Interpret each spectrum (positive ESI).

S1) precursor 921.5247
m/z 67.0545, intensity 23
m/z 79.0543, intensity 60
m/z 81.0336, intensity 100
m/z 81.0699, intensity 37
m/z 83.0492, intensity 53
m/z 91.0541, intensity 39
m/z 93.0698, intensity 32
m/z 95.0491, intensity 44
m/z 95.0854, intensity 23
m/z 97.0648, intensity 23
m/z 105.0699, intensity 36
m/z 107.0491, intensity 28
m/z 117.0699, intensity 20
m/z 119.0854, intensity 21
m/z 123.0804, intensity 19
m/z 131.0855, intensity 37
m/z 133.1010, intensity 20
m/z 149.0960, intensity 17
[M+Na]+ of C40H82O21; best candidate, uncertain: OCCOCCOCCOCCOCCOCCOCCOCCOCCOCCOCCOCCOCCOCCOCCOCCOCCOCCOCCOCCO. This scan alone may not settle the call. Confidence 0.60. Eluted at 3.5 min.
Fragment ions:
- m/z 149.0960 C10H13O+
- m/z 131.0855 C10H11+
- m/z 123.0804 C8H11O+
- m/z 119.0854 C9H11+
- m/z 117.0699 C9H9+
- m/z 107.0491 C7H7O+
- m/z 105.0699 C8H9+
- m/z 97.0648 C6H9O+
- m/z 95.0854 C7H11+
- m/z 95.0491 C6H7O+
- m/z 93.0698 C7H9+
- m/z 91.0541 C7H7+
- m/z 83.0492 C5H7O+
- m/z 81.0699 C6H9+
- m/z 81.0336 C5H5O+
- m/z 79.0543 C6H7+
- m/z 67.0545 C5H7+
Possible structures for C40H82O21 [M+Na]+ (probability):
- OCCOCCOCCOCCOCCOCCOCCOCCOCCOCCOCCOCCOCCOCCOCCOCCOCCOCCOCCOCCO (60%)
- not listed (40%)

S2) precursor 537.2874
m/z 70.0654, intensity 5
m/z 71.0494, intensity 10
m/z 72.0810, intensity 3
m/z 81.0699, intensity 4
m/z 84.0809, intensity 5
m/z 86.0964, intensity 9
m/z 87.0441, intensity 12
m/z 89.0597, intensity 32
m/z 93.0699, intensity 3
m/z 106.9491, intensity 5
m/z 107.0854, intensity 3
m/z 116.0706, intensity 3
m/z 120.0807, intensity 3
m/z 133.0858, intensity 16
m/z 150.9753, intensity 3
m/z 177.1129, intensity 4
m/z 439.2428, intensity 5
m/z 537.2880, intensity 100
Fragments with one fitting formula: 120.0807 C8H10N+, 116.0706 C5H10NO2+, 107.0854 C8H11+, 93.0699 C7H9+, 89.0597 C4H9O2+, 87.0441 C4H7O2+, 86.0964 C5H12N+, 84.0809 C5H10N+, 81.0699 C6H9+, 72.0810 C4H10N+, 71.0494 C4H7O+, 70.0654 C4H8N+. Possible markers: 89.0597 (polyethylene glycol unit), 86.0964 (leucine or isoleucine immonium), 70.0654 (proline immonium). No formula scored well. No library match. Eluted at 3.5 min.

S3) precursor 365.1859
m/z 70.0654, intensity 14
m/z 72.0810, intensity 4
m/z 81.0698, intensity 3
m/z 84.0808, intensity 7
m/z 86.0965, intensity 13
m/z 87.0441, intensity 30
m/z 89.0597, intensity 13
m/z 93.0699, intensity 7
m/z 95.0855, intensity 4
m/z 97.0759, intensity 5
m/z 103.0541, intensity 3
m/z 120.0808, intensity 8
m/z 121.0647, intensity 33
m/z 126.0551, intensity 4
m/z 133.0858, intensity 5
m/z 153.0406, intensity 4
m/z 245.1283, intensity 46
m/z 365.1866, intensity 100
Ion formula probably C22H25N2O3+. Confidence 0.61. Eluted at 3.5 min.
Fragment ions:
- m/z 365.1866 C22H25N2O3+ (precursor)
- m/z 245.1283 C14H17N2O2+
- m/z 126.0551 C6H8NO2+
- m/z 121.0647 C8H9O+
- m/z 120.0808 C8H10N+
- m/z 103.0541 C8H7+
- m/z 97.0759 C5H9N2+
- m/z 95.0855 C7H11+
- m/z 93.0699 C7H9+
- m/z 87.0441 C4H7O2+
- m/z 86.0965 C5H12N+
- m/z 84.0808 C5H10N+
- m/z 81.0698 C6H9+
- m/z 72.0810 C4H10N+
- m/z 70.0654 C4H8N+

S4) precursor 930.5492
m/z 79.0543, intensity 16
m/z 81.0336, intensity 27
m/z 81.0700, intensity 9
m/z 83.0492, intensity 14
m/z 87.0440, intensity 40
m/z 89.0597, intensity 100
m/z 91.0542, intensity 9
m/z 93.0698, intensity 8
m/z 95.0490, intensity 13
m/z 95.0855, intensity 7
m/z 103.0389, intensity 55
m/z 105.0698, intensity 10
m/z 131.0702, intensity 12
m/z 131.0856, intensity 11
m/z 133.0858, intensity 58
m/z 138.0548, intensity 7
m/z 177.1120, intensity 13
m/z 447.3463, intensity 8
Ion formula probably C42H76N9O14+. Another ion of the same compound would help confirm this. Confidence 0.51. Eluted at 3.5 min.
Fragment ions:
- m/z 177.1120 C8H17O4+
- m/z 138.0548 C7H8NO2+
- m/z 131.0856 C10H11+
- m/z 131.0702 C6H11O3+
- m/z 105.0698 C8H9+
- m/z 103.0389 C4H7O3+
- m/z 95.0855 C7H11+
- m/z 95.0490 C6H7O+
- m/z 93.0698 C7H9+
- m/z 91.0542 C7H7+
- m/z 89.0597 C4H9O2+
- m/z 87.0440 C4H7O2+
- m/z 83.0492 C5H7O+
- m/z 81.0700 C6H9+
- m/z 81.0336 C5H5O+
- m/z 79.0543 C6H7+

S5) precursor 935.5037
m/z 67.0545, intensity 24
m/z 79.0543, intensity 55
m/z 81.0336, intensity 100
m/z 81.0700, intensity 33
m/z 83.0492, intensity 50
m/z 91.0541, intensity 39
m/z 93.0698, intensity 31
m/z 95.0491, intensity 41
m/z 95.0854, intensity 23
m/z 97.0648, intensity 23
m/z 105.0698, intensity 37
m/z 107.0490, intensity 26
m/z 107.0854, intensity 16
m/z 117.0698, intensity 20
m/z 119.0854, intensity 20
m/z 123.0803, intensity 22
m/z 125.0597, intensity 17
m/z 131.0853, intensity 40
Ion formula probably C42H72N8NaO14+. Another ion of the same compound would help confirm this. Confidence 0.58. Eluted at 3.5 min.
Fragment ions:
- m/z 131.0853 C10H11+
- m/z 125.0597 C7H9O2+
- m/z 123.0803 C8H11O+
- m/z 119.0854 C9H11+
- m/z 117.0698 C9H9+
- m/z 107.0854 C8H11+
- m/z 107.0490 C7H7O+
- m/z 105.0698 C8H9+
- m/z 97.0648 C6H9O+
- m/z 95.0854 C7H11+
- m/z 95.0491 C6H7O+
- m/z 93.0698 C7H9+
- m/z 91.0541 C7H7+
- m/z 83.0492 C5H7O+
- m/z 81.0700 C6H9+
- m/z 81.0336 C5H5O+
- m/z 79.0543 C6H7+
- m/z 67.0545 C5H7+

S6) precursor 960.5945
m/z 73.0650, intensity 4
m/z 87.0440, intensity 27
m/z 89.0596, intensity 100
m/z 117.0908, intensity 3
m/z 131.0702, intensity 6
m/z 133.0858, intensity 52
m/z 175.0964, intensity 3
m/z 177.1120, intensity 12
[M+NH4]+ of C42H86O22, probably OCCOCCOCCOCCOCCOCCOCCOCCOCCOCCOCCOCCOCCOCCOCCOCCOCCOCCOCCOCCOCCO. This scan alone may not settle the call. Confidence 0.72. Eluted at 3.5 min.
Fragment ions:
- m/z 177.1120 C8H17O4+
- m/z 131.0702 C6H11O3+
- m/z 89.0596 C4H9O2+
- m/z 87.0440 C4H7O2+
Possible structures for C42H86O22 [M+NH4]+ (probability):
- OCCOCCOCCOCCOCCOCCOCCOCCOCCOCCOCCOCCOCCOCCOCCOCCOCCOCCOCCOCCOCCO (72%)
- not listed (28%)

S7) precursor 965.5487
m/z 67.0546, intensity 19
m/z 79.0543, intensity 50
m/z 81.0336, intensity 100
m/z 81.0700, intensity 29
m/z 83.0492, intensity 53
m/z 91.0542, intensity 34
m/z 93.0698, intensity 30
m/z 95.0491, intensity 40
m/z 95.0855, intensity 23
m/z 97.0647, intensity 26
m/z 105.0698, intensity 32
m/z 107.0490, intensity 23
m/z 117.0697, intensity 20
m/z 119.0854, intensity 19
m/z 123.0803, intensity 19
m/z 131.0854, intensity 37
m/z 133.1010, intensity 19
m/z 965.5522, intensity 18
Ion C44H85O22+, likely [2M+H]+ of C22H42O11; structure open. Another ion of the same compound would help confirm this. Confidence 0.76. Eluted at 3.5 min.
Fragment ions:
- m/z 965.5522 C44H85O22+ (precursor)
- m/z 131.0854 C10H11+
- m/z 123.0803 C8H11O+
- m/z 119.0854 C9H11+
- m/z 117.0697 C9H9+
- m/z 107.0490 C7H7O+
- m/z 105.0698 C8H9+
- m/z 97.0647 C6H9O+
- m/z 95.0855 C7H11+
- m/z 95.0491 C6H7O+
- m/z 93.0698 C7H9+
- m/z 91.0542 C7H7+
- m/z 83.0492 C5H7O+
- m/z 81.0700 C6H9+
- m/z 81.0336 C5H5O+
- m/z 79.0543 C6H7+
- m/z 67.0546 C5H7+

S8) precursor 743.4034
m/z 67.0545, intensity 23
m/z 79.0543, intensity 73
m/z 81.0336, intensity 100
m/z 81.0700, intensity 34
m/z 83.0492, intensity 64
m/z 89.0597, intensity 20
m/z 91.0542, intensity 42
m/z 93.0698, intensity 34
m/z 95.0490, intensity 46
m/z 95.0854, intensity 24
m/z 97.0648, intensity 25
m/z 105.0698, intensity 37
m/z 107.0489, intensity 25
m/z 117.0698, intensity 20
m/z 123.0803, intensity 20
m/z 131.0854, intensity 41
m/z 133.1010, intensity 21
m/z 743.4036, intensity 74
Ion C32H64NaO17+, likely [M+Na]+ of C32H64O17; structure open. Likely class: Organooxygen compounds. Another ion of the same compound would help confirm this. Confidence 0.89. Eluted at 3.6 min.
Fragment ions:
- m/z 743.4036 C32H64NaO17+ (precursor)
- m/z 131.0854 C10H11+
- m/z 123.0803 C8H11O+
- m/z 117.0698 C9H9+
- m/z 107.0489 C7H7O+
- m/z 105.0698 C8H9+
- m/z 97.0648 C6H9O+
- m/z 95.0854 C7H11+
- m/z 95.0490 C6H7O+
- m/z 93.0698 C7H9+
- m/z 91.0542 C7H7+
- m/z 89.0597 C4H9O2+
- m/z 83.0492 C5H7O+
- m/z 81.0700 C6H9+
- m/z 81.0336 C5H5O+
- m/z 79.0543 C6H7+
- m/z 67.0545 C5H7+

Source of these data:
Source: Homo sapiens
Mass spectrometer: Q Exactive
Study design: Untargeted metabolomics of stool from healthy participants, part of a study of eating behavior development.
Material: stool
Method: C18 RP-UHPLC, Q Exactive, positive mode
Clinical group: healthy
Extract: ethanol-water (9:1)
Title: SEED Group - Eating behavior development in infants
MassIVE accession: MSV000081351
